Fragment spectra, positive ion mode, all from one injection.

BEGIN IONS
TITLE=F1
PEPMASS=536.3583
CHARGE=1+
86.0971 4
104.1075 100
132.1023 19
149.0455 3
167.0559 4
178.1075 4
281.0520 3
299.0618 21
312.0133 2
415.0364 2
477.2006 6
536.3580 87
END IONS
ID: Best ion formula, uncertain: C30H50NO7+. Retention 11.2 min.
Fragment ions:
- 86.0971 C5H12N+
- 104.1075 C5H14NO+
- 132.1023 C6H14NO2+
- 178.1075 C7H16NO4+
- 536.3580 C30H50NO7+ precursor
Possible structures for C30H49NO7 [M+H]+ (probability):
- LDGCC 20:5, CCC=CCC=CCC=CCC=CCC=CCCCC(=O)OCC(O)COC(OCC[N+](C)(C)C)C(=O)[O-] (27%)
- something else (73%)

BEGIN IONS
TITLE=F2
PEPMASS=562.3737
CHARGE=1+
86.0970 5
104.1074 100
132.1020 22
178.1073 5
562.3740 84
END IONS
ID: [M+H]+ of C32H51NO7; a weak lead is LDGCC 22:6, CCC=CCC=CCC=CCC=CCC=CCC=CCCC(=O)OCC(O)COC(OCC[N+](C)(C)C)C(=O)[O-] or something close to it. Class: Glycerolipids. Retention 10.7 min.
Fragment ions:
- 86.0970 C5H12N+
- 104.1074 C5H14NO+
- 132.1020 C6H14NO2+
- 178.1073 C7H16NO4+
- 562.3740 C32H52NO7+ precursor
Possible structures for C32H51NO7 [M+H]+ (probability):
- LDGCC 22:6, CCC=CCC=CCC=CCC=CCC=CCC=CCCC(=O)OCC(O)COC(OCC[N+](C)(C)C)C(=O)[O-] (67%)
- CCC=CCC=CCC=CCC=CCC=CCC=CCCC(=O)OC(CO)COC(OCC[N+](C)(C)C)C(=O)[O-] (in silico) (3%)
- something else (30%)

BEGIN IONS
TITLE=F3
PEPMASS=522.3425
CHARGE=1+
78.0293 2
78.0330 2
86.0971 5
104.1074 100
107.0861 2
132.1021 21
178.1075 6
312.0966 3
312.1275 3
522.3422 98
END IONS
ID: Ranked ion formulas (unconfirmed): C29H48NO7+ (70% of fragment height). Assuming C29H48NO7+: assigned ions: 178.1075 C7H16NO4+, 132.1021 C6H14NO2+, 104.1074 C5H14NO+, 86.0971 C5H12N+. Retention 10.9 min.

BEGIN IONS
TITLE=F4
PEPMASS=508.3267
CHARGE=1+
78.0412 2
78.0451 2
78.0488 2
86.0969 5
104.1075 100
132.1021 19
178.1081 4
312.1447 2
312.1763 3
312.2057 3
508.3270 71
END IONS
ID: Likely CCC=CCC=CCC=CCC=CCC=CCC(=O)OCC(O)COC(OCC[N+](C)(C)C)C(=O)[O-] or a close isomer (C28H45NO7, [M+H]+). Retention 10.6 min.
Fragment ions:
- 86.0969 C5H12N+
- 104.1075 C5H14NO+
- 132.1021 C6H14NO2+
- 178.1081 C7H16NO4+
- 508.3270 C28H46NO7+ precursor
Possible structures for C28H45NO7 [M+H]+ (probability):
- CCC=CCC=CCC=CCC=CCC=CCC(=O)OCC(O)COC(OCC[N+](C)(C)C)C(=O)[O-] (71%)
- something else (29%)

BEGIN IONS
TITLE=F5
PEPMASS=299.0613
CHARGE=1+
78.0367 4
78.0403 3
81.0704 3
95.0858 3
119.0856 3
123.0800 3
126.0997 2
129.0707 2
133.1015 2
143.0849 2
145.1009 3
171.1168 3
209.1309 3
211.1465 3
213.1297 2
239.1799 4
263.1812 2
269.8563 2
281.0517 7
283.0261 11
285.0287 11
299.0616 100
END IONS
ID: Best ion formula, uncertain: C11H11F3N2NaO3+. Retention 10.8 min.

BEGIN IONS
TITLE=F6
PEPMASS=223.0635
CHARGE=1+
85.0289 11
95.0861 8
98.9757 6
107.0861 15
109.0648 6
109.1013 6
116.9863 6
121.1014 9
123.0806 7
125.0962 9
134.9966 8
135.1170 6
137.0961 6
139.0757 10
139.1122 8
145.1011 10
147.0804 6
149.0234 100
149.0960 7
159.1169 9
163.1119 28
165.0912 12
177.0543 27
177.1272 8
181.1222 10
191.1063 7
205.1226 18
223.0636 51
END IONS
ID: Low-mass fragments fit 147.0804 C10H11O+, 125.0962 C8H13O+, 109.0648 C7H9O+, 107.0861 C8H11+, 95.0861 C7H11+, 85.0289 C4H5O2+. Retention 10.7 min.

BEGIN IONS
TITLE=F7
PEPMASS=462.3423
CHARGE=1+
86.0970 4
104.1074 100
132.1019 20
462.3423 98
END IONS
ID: [M+H]+ of C24H47NO7; a weak lead is LDGCC 14:0, CCCCCCCCCCCCCC(=O)OCC(O)COC(OCC[N+](C)(C)C)C(=O)[O-] or something close to it. Retention 11.3 min.
Fragment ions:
- 104.1074 C5H14NO+
- 132.1019 C6H14NO2+
- 462.3423 C24H48NO7+ precursor
Possible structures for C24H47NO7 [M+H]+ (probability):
- LDGCC 14:0, CCCCCCCCCCCCCC(=O)OCC(O)COC(OCC[N+](C)(C)C)C(=O)[O-] (63%)
- something else (37%)

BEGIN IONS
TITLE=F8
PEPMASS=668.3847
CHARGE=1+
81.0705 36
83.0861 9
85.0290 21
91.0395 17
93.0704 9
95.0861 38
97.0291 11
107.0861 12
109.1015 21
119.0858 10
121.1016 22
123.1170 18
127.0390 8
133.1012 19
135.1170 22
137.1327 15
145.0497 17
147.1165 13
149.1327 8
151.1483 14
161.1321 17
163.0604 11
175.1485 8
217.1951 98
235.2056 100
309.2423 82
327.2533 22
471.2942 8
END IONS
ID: Best ion formula, uncertain: C31H58NO14+. Retention 11.0 min.
Fragment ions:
- 81.0705 C6H9+
- 83.0861 C6H11+
- 85.0290 C4H5O2+
- 91.0395 C3H7O3+
- 93.0704 C7H9+
- 95.0861 C7H11+
- 97.0291 C5H5O2+
- 107.0861 C8H11+
- 109.1015 C8H13+
- 119.0858 C9H11+
- 121.1016 C9H13+
- 123.1170 C9H15+
- 127.0390 C6H7O3+
- 133.1012 C10H13+
- 135.1170 C10H15+
- 137.1327 C10H17+
- 145.0497 C6H9O4+
- 147.1165 C11H15+
- 149.1327 C11H17+
- 151.1483 C11H19+
- 161.1321 C12H17+
- 163.0604 C6H11O5+
- 175.1485 C13H19+
- 217.1951 C16H25+
- 235.2056 C16H27O+
- 327.2533 C19H35O4+

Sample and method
Source given for the study: environmental samples
MS platform: Q Exactive
Preparation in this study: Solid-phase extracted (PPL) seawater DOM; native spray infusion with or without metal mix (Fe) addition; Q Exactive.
Method: native electrospray, Q Exactive
Material: surface seawater DOM (PPL extract)
Setting: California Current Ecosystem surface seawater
Treatment: metal mix added
Data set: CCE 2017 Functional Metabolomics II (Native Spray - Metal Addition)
